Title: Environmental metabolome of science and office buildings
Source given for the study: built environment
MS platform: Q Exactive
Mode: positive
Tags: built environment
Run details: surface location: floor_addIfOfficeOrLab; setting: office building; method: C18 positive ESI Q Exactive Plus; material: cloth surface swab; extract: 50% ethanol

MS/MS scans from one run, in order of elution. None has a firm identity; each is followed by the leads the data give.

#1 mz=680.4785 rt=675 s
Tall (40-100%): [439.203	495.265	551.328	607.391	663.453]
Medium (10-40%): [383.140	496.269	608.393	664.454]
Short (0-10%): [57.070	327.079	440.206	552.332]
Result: [M+NH4]+ of C42H63O4P, probably Tris(2,4-di-tert-butylphenyl)phosphate, CC(C)(C)c1ccc(OP(=O)(Oc2ccc(C(C)(C)C)cc2C(C)(C)C)Oc2ccc(C(C)(C)C)cc2C(C)(C)C)c(C(C)(C)C)c1. Likely class: Organic phosphoric acids and derivatives.
Structure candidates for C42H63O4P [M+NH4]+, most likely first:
Tris(2,4-di-tert-butylphenyl)phosphate, CC(C)(C)c1ccc(OP(=O)(Oc2ccc(C(C)(C)C)cc2C(C)(C)C)Oc2ccc(C(C)(C)C)cc2C(C)(C)C)c(C(C)(C)C)c1 (0.86)
something else (0.14)
Peak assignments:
57.070 C4H9+ from *C(C)(C)C
327.079 C18H16O4P+
383.140 C22H24O4P+
439.203 C26H32O4P+
495.265 C30H40O4P+
551.328 C34H48O4P+
607.391 C38H56O4P+
663.453 C42H64O4P+

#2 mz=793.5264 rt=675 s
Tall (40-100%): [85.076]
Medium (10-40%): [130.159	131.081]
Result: Small ions: 131.081 C5H11N2O2+, 130.159 C8H20N+, 85.076 C4H9N2+. No formula scored well. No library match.

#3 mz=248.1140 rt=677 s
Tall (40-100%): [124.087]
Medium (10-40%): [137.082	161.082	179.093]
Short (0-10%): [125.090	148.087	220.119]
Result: Ion formula probably C11H14N5O2+.
Peak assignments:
124.087 C6H10N3+
137.082 C6H9N4+
148.087 C8H10N3+
161.082 C8H9N4+
179.093 C8H11N4O+
220.119 C10H14N5O+

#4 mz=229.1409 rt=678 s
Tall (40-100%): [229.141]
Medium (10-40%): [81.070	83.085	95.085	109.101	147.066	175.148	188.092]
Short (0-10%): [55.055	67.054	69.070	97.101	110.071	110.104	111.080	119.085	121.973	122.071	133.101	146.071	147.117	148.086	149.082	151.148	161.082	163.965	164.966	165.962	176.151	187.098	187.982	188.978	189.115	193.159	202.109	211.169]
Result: Small ions: 149.082 C7H9N4+, 148.086 C8H10N3+, 122.071 C6H8N3+, 110.071 C5H8N3+. No formula scored well. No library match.

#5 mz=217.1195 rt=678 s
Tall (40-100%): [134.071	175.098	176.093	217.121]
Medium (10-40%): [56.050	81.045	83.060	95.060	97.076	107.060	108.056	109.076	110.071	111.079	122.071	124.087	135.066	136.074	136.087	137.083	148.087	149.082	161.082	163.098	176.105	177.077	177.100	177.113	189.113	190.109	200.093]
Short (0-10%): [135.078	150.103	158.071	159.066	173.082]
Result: Ion formula probably C10H13N6+.
Peak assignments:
56.050 C3H6N+
81.045 C4H5N2+
83.060 C4H7N2+
95.060 C5H7N2+
97.076 C5H9N2+
107.060 C6H7N2+
108.056 C5H6N3+
109.076 C6H9N2+
110.071 C5H8N3+
122.071 C6H8N3+
124.087 C6H10N3+
134.071 C7H8N3+
135.066 C6H7N4+
136.087 C7H10N3+
137.083 C6H9N4+
148.087 C8H10N3+
149.082 C7H9N4+
150.103 C8H12N3+
158.071 C9H8N3+
159.066 C8H7N4+
161.082 C8H9N4+
163.098 C8H11N4+
173.082 C9H9N4+
175.098 C9H11N4+
176.093 C8H10N5+
176.105 C9H12N4+•
177.100 C8H11N5+•
190.109 C9H12N5+
200.093 C10H10N5+
217.121 precursor

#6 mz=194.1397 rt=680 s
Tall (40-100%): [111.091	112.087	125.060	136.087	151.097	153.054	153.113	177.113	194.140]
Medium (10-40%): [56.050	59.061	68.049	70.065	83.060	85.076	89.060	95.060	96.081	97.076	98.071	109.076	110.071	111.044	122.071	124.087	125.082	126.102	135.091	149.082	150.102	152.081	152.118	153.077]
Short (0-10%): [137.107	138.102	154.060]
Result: Ion formula probably C9H16N5+.
Peak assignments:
56.050 C3H6N+
59.061 C2H7N2+
68.049 C4H6N+
70.065 C4H8N+
83.060 C4H7N2+
85.076 C4H9N2+
95.060 C5H7N2+
96.081 C6H10N+
97.076 C5H9N2+
98.071 C4H8N3+
109.076 C6H9N2+
110.071 C5H8N3+
111.091 C6H11N2+
112.087 C5H10N3+
122.071 C6H8N3+
124.087 C6H10N3+
125.082 C5H9N4+
126.102 C6H12N3+
135.091 C8H11N2+
136.087 C7H10N3+
137.107 C8H13N2+
138.102 C7H12N3+
149.082 C7H9N4+
150.102 C8H12N3+
151.097 C7H11N4+
152.118 C8H14N3+
153.113 C7H13N4+
194.140 precursor

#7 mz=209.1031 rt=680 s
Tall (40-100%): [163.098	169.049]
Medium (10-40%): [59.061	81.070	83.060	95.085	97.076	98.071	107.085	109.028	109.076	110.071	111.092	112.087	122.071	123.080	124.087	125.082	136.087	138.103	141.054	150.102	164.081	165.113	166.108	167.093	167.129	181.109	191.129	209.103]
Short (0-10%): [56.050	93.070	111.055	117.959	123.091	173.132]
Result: Ion formula probably C9H13N4O2+. A better scan would help confirm this.
Peak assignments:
56.050 C3H6N+
59.061 C2H7N2+
81.070 C6H9+
83.060 C4H7N2+
93.070 C7H9+
95.085 C7H11+
97.076 C5H9N2+
98.071 C4H8N3+
109.028 C6H5O2+
109.076 C6H9N2+
110.071 C5H8N3+
111.055 C5H7N2O+
111.092 C6H11N2+
112.087 C5H10N3+
122.071 C6H8N3+
123.091 C7H11N2+
124.087 C6H10N3+
125.082 C5H9N4+
136.087 C7H10N3+
138.103 C7H12N3+
150.102 C8H12N3+
163.098 C8H11N4+
164.081 C8H10N3O+
165.113 C8H13N4+
167.093 C7H11N4O+
181.109 C8H13N4O+
209.103 precursor

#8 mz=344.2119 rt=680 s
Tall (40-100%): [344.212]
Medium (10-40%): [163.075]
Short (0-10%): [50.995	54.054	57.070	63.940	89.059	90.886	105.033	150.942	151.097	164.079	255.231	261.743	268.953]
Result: Small ions: 89.059 C4H9O2+, 57.070 C4H9+. No formula scored well. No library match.

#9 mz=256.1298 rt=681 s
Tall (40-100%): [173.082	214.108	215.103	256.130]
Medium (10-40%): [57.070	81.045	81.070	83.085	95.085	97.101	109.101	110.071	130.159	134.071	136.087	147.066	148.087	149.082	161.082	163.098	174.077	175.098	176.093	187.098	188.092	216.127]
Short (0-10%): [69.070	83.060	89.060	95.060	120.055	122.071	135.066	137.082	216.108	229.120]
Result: Precursor loses HCN to 229.120, C6H10O4 to 110.071. Small ions: 174.077 C8H8N5+, 161.082 C8H9N4+, 149.082 C7H9N4+, 148.087 C8H10N3+, 147.066 C7H7N4+, 137.082 C6H9N4+, 136.087 C7H10N3+, 135.066 C6H7N4+, 134.071 C7H8N3+, 130.159 C8H20N+, 122.071 C6H8N3+, 120.055 C6H6N3+, 110.071 C5H8N3+, 109.101 C8H13+, 97.101 C7H13+, 95.085 C7H11+, 95.060 C5H7N2+, 89.060 C4H9O2+, 83.085 C6H11+, 83.060 C4H7N2+, 81.070 C6H9+, 81.045 C4H5N2+, 69.070 C5H9+, 57.070 C4H9+. No formula scored well. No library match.

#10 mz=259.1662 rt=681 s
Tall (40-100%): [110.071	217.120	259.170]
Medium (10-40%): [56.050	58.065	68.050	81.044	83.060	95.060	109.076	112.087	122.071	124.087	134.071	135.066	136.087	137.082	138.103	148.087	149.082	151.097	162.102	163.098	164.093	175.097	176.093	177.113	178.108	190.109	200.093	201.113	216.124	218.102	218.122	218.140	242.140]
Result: Precursor loses NH3 to 242.140, C3H6 to 217.120, C3H9N to 200.093. Small ions: 164.093 C7H10N5+, 163.098 C8H11N4+, 162.102 C9H12N3+, 151.097 C7H11N4+, 149.082 C7H9N4+, 148.087 C8H10N3+, 138.103 C7H12N3+, 137.082 C6H9N4+, 136.087 C7H10N3+, 135.066 C6H7N4+, 134.071 C7H8N3+, 124.087 C6H10N3+, 122.071 C6H8N3+, 112.087 C5H10N3+, 110.071 C5H8N3+, 109.076 C6H9N2+, 95.060 C5H7N2+, 83.060 C4H7N2+, 81.044 C4H5N2+, 68.050 C4H6N+, 58.065 C3H8N+, 56.050 C3H6N+. Candidate ion formulas, none certain: C13H19N6+, score 0.31. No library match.

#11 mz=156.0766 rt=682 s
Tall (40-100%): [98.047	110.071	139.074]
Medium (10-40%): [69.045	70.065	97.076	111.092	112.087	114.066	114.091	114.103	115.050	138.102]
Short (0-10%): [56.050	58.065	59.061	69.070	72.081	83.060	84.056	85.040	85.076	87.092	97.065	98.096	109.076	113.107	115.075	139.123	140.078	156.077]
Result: [M+H]+ of C6H9N3O2, probably histidine, NC(Cc1c[nH]cn1)C(=O)O.
Structure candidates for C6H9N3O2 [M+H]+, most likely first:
histidine, NC(Cc1c[nH]cn1)C(=O)O (0.76)
something else (0.24)
Peak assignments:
56.050 C3H6N+
58.065 C3H8N+
59.061 C2H7N2+
69.045 C3H5N2+
69.070 C5H9+
70.065 C4H8N+
72.081 C4H10N+
83.060 C4H7N2+ from *Cc1c[nH]cn1
84.056 C3H6N3+
85.040 C3H5N2O+
85.076 C4H9N2+
97.076 C5H9N2+
110.071 C5H8N3+ histidine immonium
112.087 C5H10N3+
114.066 C4H8N3O+
115.050 C4H7N2O2+
139.074 C6H9N3O+•
156.077 precursor

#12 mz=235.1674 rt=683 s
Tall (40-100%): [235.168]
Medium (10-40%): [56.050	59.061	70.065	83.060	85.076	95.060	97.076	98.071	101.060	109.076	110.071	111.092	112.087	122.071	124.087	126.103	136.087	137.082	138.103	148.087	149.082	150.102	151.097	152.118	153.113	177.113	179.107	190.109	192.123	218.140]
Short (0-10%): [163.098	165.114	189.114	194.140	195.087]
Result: Precursor loses C2H7N to 190.109. Small ions: 163.098 C8H11N4+, 153.113 C7H13N4+, 152.118 C8H14N3+, 151.097 C7H11N4+, 150.102 C8H12N3+, 149.082 C7H9N4+, 148.087 C8H10N3+, 138.103 C7H12N3+, 137.082 C6H9N4+, 136.087 C7H10N3+, 126.103 C6H12N3+, 124.087 C6H10N3+, 122.071 C6H8N3+, 112.087 C5H10N3+, 110.071 C5H8N3+, 101.060 C5H9O2+, 98.071 C4H8N3+, 85.076 C4H9N2+, 70.065 C4H8N+, 59.061 C2H7N2+, 56.050 C3H6N+. No formula scored well. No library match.

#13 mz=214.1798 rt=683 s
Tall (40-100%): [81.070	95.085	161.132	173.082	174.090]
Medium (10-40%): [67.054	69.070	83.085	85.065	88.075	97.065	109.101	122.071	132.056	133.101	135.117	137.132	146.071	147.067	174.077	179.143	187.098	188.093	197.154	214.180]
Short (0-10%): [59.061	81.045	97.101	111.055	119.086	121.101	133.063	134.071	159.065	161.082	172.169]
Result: Likely formula C12H20O2 ([M+NH4]+, ion C12H24NO2+).
Peak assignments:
67.054 C5H7+
69.070 C5H9+
81.070 C6H9+
83.085 C6H11+
85.065 C5H9O+
95.085 C7H11+
97.065 C6H9O+
97.101 C7H13+
109.101 C8H13+
119.086 C9H11+
121.101 C9H13+
133.101 C10H13+
135.117 C10H15+
137.132 C10H17+
161.132 C12H17+
172.169 C10H22NO+
179.143 C12H19O+
197.154 C12H21O2+
214.180 precursor

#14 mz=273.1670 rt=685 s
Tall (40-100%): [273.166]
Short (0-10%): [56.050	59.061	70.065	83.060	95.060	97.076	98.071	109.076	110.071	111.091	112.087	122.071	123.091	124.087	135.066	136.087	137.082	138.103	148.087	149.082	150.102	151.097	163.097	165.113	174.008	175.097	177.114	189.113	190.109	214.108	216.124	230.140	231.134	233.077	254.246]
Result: Small ions: 165.113 C8H13N4+, 163.097 C8H11N4+, 151.097 C7H11N4+, 150.102 C8H12N3+, 149.082 C7H9N4+, 148.087 C8H10N3+, 138.103 C7H12N3+, 137.082 C6H9N4+, 136.087 C7H10N3+, 135.066 C6H7N4+, 124.087 C6H10N3+, 122.071 C6H8N3+, 112.087 C5H10N3+, 111.091 C6H11N2+, 110.071 C5H8N3+, 109.076 C6H9N2+, 98.071 C4H8N3+, 97.076 C5H9N2+, 95.060 C5H7N2+, 83.060 C4H7N2+, 70.065 C4H8N+, 59.061 C2H7N2+, 56.050 C3H6N+. No formula scored well. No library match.

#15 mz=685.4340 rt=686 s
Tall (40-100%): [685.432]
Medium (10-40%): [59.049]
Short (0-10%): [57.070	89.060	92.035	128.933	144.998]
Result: Tentatively Tris(2,4-di-tert-butylphenyl)phosphate, CC(C)(C)c1ccc(OP(=O)(Oc2ccc(C(C)(C)C)cc2C(C)(C)C)Oc2ccc(C(C)(C)C)cc2C(C)(C)C)c(C(C)(C)C)c1 (C42H63O4P, [M+Na]+). Another ion of the same compound would help confirm this.
Peak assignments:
57.070 C4H9+
59.049 C3H7O+
685.432 precursor

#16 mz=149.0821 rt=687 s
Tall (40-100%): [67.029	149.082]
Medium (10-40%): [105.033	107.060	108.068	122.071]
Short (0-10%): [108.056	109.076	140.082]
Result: Likely formula C7H8N4 ([M+H]+, ion C7H9N4+).
Structure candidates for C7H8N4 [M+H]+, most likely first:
(4,6-Dimethylpyrimidin-2-yl)cyanamide, Cc1cc(C)nc(NC#N)n1 (0.09)
(2,6-dimethylpyrimidin-4-yl)cyanamide, Cc1cc(NC#N)nc(C)n1 (0.09)
5,7-dimethyl-[1,2,4]triazolo[1,5-a]pyrimidine, Cc1cc(C)n2ncnc2n1 (0.06)
something else (0.76)
Peak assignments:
67.029 C3H3N2+
107.060 C6H7N2+
108.056 C5H6N3+
108.068 C6H8N2+•
109.076 C6H9N2+
122.071 C6H8N3+
149.082 precursor
